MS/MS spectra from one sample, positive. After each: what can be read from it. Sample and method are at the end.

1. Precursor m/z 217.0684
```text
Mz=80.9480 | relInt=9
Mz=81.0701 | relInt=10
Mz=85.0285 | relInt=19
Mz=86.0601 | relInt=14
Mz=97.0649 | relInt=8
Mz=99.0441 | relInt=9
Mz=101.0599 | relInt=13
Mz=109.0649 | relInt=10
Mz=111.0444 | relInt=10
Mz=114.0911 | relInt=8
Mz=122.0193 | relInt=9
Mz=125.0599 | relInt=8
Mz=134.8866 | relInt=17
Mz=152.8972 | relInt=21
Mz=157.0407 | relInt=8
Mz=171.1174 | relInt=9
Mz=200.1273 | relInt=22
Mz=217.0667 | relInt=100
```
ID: Reads as inorganic or metal-containing ion. This scan alone may not settle the call. Confidence 0.78. Eluted at 41 s.

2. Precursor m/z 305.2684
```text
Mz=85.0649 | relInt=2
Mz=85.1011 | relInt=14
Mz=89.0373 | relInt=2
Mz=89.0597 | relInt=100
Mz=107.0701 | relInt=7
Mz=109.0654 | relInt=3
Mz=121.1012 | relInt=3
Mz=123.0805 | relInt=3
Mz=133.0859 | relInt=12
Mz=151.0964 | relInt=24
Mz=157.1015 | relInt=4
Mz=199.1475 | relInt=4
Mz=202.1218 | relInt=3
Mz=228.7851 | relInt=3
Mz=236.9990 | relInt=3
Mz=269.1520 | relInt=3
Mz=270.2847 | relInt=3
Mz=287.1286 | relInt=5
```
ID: Tentatively 2-[2-(2-undecoxyethoxy)ethoxy]ethanol, CCCCCCCCCCCOCCOCCOCCO or a related isomer (C17H36O4, [M+H]+). Class: Organooxygen compounds. Confidence 0.69. Eluted at 42 s.
Structure candidates for C17H36O4 [M+H]+, most likely first: 2-[2-(2-undecoxyethoxy)ethoxy]ethanol, CCCCCCCCCCCOCCOCCOCCO: 0.69 | 2-[2-[2-(8-methyldecoxy)ethoxy]ethoxy]ethanol, CCC(C)CCCCCCCOCCOCCOCCO: 0.03 | something else: 0.28
Annotated peaks: 85.1011 C6H13+ | 107.0701 C4H11O3+ | 151.0964 C6H15O4+

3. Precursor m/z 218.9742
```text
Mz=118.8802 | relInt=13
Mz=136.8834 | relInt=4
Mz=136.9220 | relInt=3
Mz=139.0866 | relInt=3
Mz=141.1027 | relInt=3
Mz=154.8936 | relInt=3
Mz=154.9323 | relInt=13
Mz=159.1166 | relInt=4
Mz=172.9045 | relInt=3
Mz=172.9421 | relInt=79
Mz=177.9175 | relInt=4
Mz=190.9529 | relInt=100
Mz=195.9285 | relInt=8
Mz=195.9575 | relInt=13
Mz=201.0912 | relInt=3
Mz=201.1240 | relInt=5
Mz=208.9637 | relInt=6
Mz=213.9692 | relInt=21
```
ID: Reads as inorganic or metal-containing ion. Confidence 0.80. Eluted at 46 s.

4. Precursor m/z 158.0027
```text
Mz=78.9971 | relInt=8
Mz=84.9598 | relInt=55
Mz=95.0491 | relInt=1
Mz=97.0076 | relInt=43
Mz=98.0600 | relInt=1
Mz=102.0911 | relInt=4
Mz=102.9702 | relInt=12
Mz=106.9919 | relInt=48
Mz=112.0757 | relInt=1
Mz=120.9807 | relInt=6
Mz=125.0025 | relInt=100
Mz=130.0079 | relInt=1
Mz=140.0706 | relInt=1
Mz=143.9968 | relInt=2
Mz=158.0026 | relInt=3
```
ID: Probably not a sample metabolite as such: calcium adduct ion, CaC6H4N3+. Confidence 0.67. Eluted at 48 s.

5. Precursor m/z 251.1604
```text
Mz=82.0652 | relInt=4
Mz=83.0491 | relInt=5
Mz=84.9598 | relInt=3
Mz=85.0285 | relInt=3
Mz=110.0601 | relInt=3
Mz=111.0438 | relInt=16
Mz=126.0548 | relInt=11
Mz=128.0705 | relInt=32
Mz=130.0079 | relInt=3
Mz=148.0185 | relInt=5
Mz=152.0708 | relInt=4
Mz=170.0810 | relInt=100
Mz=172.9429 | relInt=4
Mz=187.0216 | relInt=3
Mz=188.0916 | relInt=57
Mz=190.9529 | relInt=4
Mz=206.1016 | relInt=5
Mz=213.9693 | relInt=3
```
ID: C10H23N2O5+; most likely C10H19NO5 as [M+NH4]+. No structure assigned. Confidence 0.79. Eluted at 50 s.
Annotated peaks: 83.0491 C5H7O+ | 111.0438 C6H7O2+ | 126.0548 C6H8NO2+ | 128.0705 C6H10NO2+ | 170.0810 C8H12NO3+ | 188.0916 C8H14NO4+ | 206.1016 C8H16NO5+

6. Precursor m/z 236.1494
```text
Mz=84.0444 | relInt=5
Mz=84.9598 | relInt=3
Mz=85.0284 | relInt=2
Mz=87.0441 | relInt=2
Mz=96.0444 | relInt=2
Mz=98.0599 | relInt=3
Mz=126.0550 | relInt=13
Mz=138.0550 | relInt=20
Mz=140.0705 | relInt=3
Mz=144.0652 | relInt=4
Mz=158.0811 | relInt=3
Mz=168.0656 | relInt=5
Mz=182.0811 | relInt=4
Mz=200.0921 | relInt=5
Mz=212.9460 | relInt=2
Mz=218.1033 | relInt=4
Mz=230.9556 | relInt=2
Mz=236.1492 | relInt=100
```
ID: Small ions: 87.0441 C4H7O2+. No confident formula. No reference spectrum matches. Eluted at 50 s.

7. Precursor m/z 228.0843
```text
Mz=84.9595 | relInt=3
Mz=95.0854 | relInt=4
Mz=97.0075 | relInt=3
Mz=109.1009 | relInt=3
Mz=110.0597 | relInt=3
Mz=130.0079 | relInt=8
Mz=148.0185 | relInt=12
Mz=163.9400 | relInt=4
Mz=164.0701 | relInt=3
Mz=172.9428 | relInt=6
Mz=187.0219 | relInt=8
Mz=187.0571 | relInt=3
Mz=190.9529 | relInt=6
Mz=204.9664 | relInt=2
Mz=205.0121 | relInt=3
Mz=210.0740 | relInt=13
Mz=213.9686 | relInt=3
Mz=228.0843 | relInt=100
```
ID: Best ion formula, uncertain: C8H15NNaO5+. This scan alone may not settle the call. Eluted at 50 s.

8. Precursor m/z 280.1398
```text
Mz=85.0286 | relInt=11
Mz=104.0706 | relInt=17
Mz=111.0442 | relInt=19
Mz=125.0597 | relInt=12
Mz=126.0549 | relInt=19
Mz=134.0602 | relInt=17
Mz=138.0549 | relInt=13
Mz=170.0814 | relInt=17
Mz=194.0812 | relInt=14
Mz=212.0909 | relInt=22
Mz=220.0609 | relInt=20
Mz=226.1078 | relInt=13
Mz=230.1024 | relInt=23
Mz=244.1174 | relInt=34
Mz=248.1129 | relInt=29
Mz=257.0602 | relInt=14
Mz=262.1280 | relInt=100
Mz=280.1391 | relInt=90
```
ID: C11H22NO7+; most likely C11H21NO7 as [M+H]+. No structure assigned. Confidence 0.85. Eluted at 51 s.
Annotated peaks: 85.0286 C4H5O2+ | 104.0706 C4H10NO2+ | 111.0442 C6H7O2+ | 125.0597 C7H9O2+ | 126.0549 C6H8NO2+ | 134.0602 C8H8NO+ | 138.0549 C7H8NO2+ | 170.0814 C8H12NO3+ | 194.0812 C10H12NO3+ | 212.0909 C10H14NO4+ | 226.1078 C11H16NO4+ | 230.1024 C10H16NO5+ | 244.1174 C11H18NO5+ | 248.1129 C10H18NO6+ | 262.1280 C11H20NO6+ | 280.1391 C11H22NO7+ precursor

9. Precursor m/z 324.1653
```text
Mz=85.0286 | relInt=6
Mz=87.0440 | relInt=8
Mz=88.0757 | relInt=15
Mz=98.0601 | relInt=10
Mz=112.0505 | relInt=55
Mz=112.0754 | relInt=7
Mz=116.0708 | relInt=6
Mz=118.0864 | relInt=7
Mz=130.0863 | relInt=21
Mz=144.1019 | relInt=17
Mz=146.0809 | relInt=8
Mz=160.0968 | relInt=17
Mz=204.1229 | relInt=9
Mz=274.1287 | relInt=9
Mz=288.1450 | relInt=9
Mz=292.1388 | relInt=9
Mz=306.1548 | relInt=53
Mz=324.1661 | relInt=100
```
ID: C13H26NO8+; most likely C13H25NO8 as [M+H]+. No structure assigned. This scan alone may not settle the call. Confidence 0.81. Eluted at 51 s.
Annotated peaks: 85.0286 C4H5O2+ | 87.0440 C4H7O2+ | 88.0757 C4H10NO+ | 98.0601 C5H8NO+ | 112.0754 C6H10NO+ | 116.0708 C5H10NO2+ | 118.0864 C5H12NO2+ | 130.0863 C6H12NO2+ | 144.1019 C7H14NO2+ | 146.0809 C6H12NO3+ | 160.0968 C7H14NO3+ | 204.1229 C9H18NO4+ | 274.1287 C12H20NO6+ | 288.1450 C13H22NO6+ | 292.1388 C12H22NO7+ | 306.1548 C13H24NO7+ | 324.1661 C13H26NO8+ precursor

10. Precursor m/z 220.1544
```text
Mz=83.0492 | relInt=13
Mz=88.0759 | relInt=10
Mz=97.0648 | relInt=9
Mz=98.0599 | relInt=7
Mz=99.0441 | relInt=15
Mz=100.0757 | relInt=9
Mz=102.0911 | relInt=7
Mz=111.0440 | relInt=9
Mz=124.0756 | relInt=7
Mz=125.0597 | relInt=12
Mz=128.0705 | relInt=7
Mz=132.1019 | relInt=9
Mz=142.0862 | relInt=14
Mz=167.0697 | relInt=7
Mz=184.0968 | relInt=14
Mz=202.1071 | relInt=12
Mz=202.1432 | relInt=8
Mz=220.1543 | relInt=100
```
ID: C10H22NO4+; most likely C10H21NO4 as [M+H]+. No structure assigned. Confidence 0.77. Eluted at 52 s.
Annotated peaks: 83.0492 C5H7O+ | 88.0759 C4H10NO+ | 97.0648 C6H9O+ | 98.0599 C5H8NO+ | 99.0441 C5H7O2+ | 100.0757 C5H10NO+ | 102.0911 C5H12NO+ | 111.0440 C6H7O2+ | 124.0756 C7H10NO+ | 125.0597 C7H9O2+ | 132.1019 C6H14NO2+ | 142.0862 C7H12NO2+ | 202.1432 C10H20NO3+ | 220.1543 C10H22NO4+ precursor

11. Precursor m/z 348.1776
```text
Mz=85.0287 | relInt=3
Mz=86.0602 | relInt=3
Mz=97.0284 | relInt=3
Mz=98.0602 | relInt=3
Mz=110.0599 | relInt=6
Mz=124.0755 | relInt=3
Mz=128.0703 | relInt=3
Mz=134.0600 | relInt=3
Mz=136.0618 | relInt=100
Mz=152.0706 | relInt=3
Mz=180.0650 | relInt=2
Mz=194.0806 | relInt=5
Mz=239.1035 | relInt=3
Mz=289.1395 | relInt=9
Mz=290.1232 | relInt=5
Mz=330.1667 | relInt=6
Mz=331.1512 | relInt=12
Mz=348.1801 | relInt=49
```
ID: Best ion formula, uncertain: C14H26N3O7+. This scan alone may not settle the call. Eluted at 53 s.

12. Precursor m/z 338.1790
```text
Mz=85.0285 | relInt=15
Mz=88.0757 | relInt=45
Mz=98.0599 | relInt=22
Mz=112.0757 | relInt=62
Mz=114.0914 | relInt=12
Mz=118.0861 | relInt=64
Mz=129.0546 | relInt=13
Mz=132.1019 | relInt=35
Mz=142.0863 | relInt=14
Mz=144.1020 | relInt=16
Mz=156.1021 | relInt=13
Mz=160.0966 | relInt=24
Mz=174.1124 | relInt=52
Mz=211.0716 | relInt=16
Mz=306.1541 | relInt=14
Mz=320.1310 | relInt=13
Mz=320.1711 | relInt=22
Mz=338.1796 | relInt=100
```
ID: C14H28NO8+; most likely C14H27NO8 as [M+H]+. No structure assigned. Confidence 0.89. Eluted at 53 s.
Annotated peaks: 85.0285 C4H5O2+ | 88.0757 C4H10NO+ | 98.0599 C5H8NO+ | 112.0757 C6H10NO+ | 114.0914 C6H12NO+ | 118.0861 C5H12NO2+ | 129.0546 C6H9O3+ | 132.1019 C6H14NO2+ | 142.0863 C7H12NO2+ | 144.1020 C7H14NO2+ | 156.1021 C8H14NO2+ | 160.0966 C7H14NO3+ | 174.1124 C8H16NO3+ | 306.1541 C13H24NO7+ | 320.1711 C14H26NO7+ | 338.1796 C14H28NO8+ precursor

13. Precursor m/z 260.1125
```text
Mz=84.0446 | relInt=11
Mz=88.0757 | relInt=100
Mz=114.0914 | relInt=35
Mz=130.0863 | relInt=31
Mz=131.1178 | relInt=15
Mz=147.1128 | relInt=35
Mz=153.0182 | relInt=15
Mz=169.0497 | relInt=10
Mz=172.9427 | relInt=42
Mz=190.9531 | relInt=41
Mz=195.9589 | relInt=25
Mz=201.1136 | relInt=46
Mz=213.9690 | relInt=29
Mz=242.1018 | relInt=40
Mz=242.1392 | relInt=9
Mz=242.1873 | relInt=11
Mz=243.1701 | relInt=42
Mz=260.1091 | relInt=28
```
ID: Losses from the precursor: H2O to 242.1018, C3H9NO2 to 169.0497. Small ions: 130.0863 C6H12NO2+, 114.0914 C6H12NO+, 88.0757 C4H10NO+, 84.0446 C4H6NO+. No confident formula. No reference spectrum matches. Eluted at 54 s.

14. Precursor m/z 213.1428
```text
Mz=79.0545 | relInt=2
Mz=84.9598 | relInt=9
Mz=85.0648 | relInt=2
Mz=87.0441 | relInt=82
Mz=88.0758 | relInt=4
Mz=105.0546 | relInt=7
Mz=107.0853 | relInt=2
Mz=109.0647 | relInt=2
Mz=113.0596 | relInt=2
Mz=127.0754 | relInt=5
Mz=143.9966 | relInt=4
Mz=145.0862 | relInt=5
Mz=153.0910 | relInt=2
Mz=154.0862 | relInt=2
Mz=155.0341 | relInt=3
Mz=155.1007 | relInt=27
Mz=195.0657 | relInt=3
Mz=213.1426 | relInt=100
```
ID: No confident formula. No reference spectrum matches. Eluted at 54 s.

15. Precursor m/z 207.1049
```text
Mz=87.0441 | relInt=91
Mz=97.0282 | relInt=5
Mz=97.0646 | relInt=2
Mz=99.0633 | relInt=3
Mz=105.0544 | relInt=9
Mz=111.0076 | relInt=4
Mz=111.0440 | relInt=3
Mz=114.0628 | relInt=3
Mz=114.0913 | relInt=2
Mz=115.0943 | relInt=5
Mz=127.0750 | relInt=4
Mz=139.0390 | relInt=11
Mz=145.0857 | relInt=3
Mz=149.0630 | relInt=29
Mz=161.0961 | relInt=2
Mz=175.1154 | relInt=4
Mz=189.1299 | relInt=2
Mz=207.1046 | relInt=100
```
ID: Best ion formula, uncertain: C9H19O3S+. Confidence 0.65. Eluted at 55 s.
Annotated peaks: 87.0441 C4H7O2+ | 97.0282 C5H5O2+ | 105.0544 C4H9O3+ | 127.0750 C7H11O2+ | 149.0630 C6H13O2S+ | 207.1046 C9H19O3S+ precursor

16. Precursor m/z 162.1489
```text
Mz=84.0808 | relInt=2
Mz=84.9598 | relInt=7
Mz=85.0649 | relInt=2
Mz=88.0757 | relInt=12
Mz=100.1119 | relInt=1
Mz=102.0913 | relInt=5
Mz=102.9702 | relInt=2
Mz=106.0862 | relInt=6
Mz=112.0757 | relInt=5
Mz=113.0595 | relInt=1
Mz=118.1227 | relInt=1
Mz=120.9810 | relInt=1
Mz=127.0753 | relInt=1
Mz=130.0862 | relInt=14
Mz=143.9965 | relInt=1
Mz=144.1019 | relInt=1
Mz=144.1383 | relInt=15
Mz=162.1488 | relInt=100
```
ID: C8H20NO2+; most likely C8H19NO2 as [M+H]+. No structure assigned. Confidence 0.87. Eluted at 56 s.
Structure candidates, most likely first: 2-[butyl(2-hydroxyethyl)amino]ethanol, CCCCN(CCO)CCO as [M+H]+: 0.43 | octanoate, CCCCCCCC(=O)O as [M+NH4]+: 0.04 | something else: 0.53
Annotated peaks: 84.0808 C5H10N+ | 85.0649 C5H9O+ | 88.0757 C4H10NO+ | 100.1119 C6H14N+ | 102.0913 C5H12NO+ | 106.0862 C4H12NO2+ | 118.1227 C6H16NO+ | 144.1383 C8H18NO+ | 162.1488 C8H20NO2+ precursor

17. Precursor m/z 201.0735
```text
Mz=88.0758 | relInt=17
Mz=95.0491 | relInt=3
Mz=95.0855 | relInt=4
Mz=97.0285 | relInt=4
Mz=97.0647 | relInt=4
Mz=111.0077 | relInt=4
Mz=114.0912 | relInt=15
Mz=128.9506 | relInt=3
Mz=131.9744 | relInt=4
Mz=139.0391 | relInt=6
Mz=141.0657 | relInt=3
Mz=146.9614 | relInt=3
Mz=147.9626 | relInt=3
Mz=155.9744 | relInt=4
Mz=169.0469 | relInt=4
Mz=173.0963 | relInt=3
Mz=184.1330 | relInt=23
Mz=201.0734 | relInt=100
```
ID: Best ion formula, uncertain: C7H14NaO5+. The call may need more than this one scan. Eluted at 56 s.

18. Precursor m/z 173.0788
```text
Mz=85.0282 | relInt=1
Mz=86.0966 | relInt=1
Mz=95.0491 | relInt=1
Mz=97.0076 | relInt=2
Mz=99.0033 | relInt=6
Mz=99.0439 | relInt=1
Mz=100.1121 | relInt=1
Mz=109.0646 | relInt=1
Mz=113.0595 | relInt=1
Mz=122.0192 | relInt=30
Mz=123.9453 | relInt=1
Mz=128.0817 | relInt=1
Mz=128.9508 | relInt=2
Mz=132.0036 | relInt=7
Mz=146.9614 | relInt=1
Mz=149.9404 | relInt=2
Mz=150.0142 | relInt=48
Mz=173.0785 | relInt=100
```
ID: Best ion formula, uncertain: C6H14NaO4+. This scan alone may not settle the call. Eluted at 59 s.

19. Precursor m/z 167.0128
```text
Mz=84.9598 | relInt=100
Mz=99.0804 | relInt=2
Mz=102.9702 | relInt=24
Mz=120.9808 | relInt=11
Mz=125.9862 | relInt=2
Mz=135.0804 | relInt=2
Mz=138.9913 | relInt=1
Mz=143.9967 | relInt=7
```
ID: Reads as inorganic or metal-containing ion. Confidence 0.80. Eluted at 61 s.

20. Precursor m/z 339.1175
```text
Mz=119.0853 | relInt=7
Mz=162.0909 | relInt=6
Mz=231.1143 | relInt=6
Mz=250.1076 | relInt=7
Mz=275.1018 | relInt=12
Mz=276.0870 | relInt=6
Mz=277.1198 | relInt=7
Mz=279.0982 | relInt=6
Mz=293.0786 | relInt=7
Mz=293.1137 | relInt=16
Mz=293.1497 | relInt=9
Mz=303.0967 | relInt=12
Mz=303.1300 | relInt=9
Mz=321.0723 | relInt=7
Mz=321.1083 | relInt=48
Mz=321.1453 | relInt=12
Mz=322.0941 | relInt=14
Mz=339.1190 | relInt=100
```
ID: C15H19N2O7+; most likely C15H18N2O7 as [M+H]+. No structure assigned. Confidence 0.84. Eluted at 64 s.
Annotated peaks: 119.0853 C9H11+ | 162.0909 C10H12NO+ | 250.1076 C13H16NO4+ | 275.1018 C14H15N2O4+ | 276.0870 C14H14NO5+ | 279.0982 C13H15N2O5+ | 293.1137 C14H17N2O5+ | 303.0967 C15H15N2O5+ | 321.1083 C15H17N2O6+ | 339.1190 C15H19N2O7+ precursor

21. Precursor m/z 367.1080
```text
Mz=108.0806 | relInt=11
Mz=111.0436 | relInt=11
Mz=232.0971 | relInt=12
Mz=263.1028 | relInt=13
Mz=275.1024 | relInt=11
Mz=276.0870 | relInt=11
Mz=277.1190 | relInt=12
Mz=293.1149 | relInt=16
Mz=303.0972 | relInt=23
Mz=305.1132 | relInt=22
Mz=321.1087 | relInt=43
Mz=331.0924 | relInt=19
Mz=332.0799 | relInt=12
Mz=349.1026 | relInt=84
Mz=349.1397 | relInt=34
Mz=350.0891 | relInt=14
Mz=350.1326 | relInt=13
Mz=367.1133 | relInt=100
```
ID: Small ions: 108.0806 C7H10N+. No confident formula. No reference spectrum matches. Eluted at 67 s.

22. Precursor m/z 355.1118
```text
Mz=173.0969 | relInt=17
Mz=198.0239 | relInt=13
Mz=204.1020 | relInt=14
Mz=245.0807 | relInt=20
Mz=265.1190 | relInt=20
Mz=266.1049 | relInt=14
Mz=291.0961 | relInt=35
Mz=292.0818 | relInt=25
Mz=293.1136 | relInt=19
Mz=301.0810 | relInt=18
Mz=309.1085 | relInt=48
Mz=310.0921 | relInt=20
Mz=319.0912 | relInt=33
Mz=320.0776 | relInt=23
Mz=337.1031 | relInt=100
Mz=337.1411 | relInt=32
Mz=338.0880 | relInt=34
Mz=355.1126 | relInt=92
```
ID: Best ion formula, uncertain: C15H19N2O8+. This scan alone may not settle the call. Confidence 0.55. Eluted at 67 s.
Annotated peaks: 173.0969 C12H13O+ | 198.0239 C4H8NO8+ | 204.1020 C12H14NO2+ | 245.0807 C14H13O4+ | 265.1190 C13H17N2O4+ | 291.0961 C14H15N2O5+ | 292.0818 C14H14NO6+ | 293.1136 C14H17N2O5+ | 301.0810 C15H13N2O5+ | 309.1085 C14H17N2O6+ | 310.0921 C14H16NO7+ | 319.0912 C15H15N2O6+ | 320.0776 C15H14NO7+ | 337.1031 C15H17N2O7+ | 338.0880 C15H16NO8+ | 355.1126 C15H19N2O8+ precursor

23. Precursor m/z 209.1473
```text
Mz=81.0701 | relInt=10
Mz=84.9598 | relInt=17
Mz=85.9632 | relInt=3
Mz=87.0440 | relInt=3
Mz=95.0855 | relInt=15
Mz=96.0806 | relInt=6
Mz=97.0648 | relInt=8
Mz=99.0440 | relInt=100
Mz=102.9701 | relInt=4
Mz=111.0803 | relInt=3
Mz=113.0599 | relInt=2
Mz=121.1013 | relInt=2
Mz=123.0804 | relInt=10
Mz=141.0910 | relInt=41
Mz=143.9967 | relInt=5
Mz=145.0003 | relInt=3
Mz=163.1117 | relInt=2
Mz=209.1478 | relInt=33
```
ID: No confident formula. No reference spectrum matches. Eluted at 70 s.

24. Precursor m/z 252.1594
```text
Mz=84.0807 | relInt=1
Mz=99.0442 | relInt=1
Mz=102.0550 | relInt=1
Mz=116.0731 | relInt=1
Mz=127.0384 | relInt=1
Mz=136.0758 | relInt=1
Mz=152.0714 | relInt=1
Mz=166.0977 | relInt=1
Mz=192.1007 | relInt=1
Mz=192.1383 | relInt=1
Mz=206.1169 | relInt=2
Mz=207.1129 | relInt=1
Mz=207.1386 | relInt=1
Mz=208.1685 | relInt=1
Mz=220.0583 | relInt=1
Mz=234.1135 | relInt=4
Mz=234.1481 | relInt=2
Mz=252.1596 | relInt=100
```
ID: Best ion formula, uncertain: C14H22NO3+. Confidence 0.68. Eluted at 72 s.
Structure candidates for C14H21NO3 [M+H]+, most likely first: N-[4-(6-hydroxyhexoxy)phenyl]acetamide, CC(=O)Nc1ccc(OCCCCCCO)cc1: 0.14 | CCCC(O)CCOc1ccc(NC(C)=O)cc1 (in silico): 0.04 | CC(=O)Nc1ccc(OCCCCC(C)O)cc1 (in silico): 0.04 | something else: 0.78
Annotated peaks: 84.0807 C5H10N+ | 99.0442 C5H7O2+ | 102.0550 C4H8NO2+ | 127.0384 C6H7O3+ | 136.0758 C8H10NO+ | 152.0714 C8H10NO2+ | 192.1383 C12H18NO+ | 206.1169 C12H16NO2+ | 207.1386 C13H19O2+ | 234.1481 C14H20NO2+ | 252.1596 C14H22NO3+ precursor

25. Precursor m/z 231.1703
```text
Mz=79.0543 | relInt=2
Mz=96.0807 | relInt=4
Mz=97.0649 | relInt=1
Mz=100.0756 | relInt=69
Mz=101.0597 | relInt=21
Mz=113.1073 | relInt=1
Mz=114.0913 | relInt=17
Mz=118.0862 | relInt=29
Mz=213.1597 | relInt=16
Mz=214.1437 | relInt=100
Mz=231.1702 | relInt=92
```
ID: Tentatively 5-(6-aminohexanoylamino)pentanoic acid, NCCCCCC(=O)NCCCCC(=O)O or a related isomer (C11H22N2O3, [M+H]+). Class: Fatty Acyls. Confidence 0.51. Eluted at 73 s.
Structure candidates for C11H22N2O3 [M+H]+, most likely first: 5-(6-aminohexanoylamino)pentanoic acid, NCCCCCC(=O)NCCCCC(=O)O: 0.38 | something else: 0.62
Annotated peaks: 96.0807 C6H10N+ | 100.0756 C5H10NO+ | 101.0597 C5H9O2+ | 114.0913 C6H12NO+ | 118.0862 C5H12NO2+ | 213.1597 C11H21N2O2+ | 214.1437 C11H20NO3+ | 231.1702 C11H23N2O3+ precursor

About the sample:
Source given for the study: environmental samples
MS platform: Q Exactive
Method: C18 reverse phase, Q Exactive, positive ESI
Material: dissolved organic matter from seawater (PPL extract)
Extract: solid phase extraction (PPL), methanol
Project: Lab ETNP 2017 and 2018
Accession: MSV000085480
